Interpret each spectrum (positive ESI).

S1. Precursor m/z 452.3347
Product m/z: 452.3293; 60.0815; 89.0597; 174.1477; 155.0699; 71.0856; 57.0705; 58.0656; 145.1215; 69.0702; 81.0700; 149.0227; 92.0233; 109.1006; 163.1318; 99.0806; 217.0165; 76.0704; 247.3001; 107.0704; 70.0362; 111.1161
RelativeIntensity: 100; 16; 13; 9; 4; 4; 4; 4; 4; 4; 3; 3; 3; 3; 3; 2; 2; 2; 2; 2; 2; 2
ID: Small ions: 107.0704 C4H11O3+, 99.0806 C6H11O+, 89.0597 C4H9O2+, 81.0700 C6H9+, 71.0856 C5H11+, 69.0702 C5H9+, 58.0656 C3H8N+, 57.0705 C4H9+. No formula scored well. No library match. Eluted at 6.6 min.

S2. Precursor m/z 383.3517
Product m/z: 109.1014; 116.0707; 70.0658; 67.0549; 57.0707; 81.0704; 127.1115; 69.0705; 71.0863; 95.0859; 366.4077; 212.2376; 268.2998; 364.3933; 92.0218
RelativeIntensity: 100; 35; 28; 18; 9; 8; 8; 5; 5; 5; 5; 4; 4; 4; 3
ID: Small ions: 116.0707 C5H10NO2+, 109.1014 C8H13+, 81.0704 C6H9+, 70.0658 C4H8N+, 69.0705 C5H9+, 67.0549 C5H7+. No formula scored well. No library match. Eluted at 6.6 min.

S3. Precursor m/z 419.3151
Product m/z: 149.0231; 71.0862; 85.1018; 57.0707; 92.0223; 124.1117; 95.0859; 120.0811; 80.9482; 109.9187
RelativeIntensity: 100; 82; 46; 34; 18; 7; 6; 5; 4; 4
label: C8H5O3+; C5H11+; C6H13+; C4H9+; -; -; C7H11+; -; -; -
ID: C26H43O4+; most likely C26H42O4 as [M+H]+. No structure assigned. (p = 0.97). Eluted at 6.6 min.
Ranked candidates for C26H42O4 [M+H]+: Diisononyl phthalate, CC(C)CCCCCCOC(=O)c1ccccc1C(=O)OCCCCCCC(C)C (30%) | Bis(3,5,5-trimethylhexyl) phthalate, CC(CCOC(=O)c1ccccc1C(=O)OCCC(C)CC(C)(C)C)CC(C)(C)C (5%) | bis(2,4-dimethylheptyl) benzene-1,2-dicarboxylate, CCCC(C)CC(C)COC(=O)c1ccccc1C(=O)OCC(C)CC(C)CCC (3%) | not listed (62%)

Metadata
Organism or sample type: Homo sapiens
Mass spectrometer: Q-Exactive MS
Study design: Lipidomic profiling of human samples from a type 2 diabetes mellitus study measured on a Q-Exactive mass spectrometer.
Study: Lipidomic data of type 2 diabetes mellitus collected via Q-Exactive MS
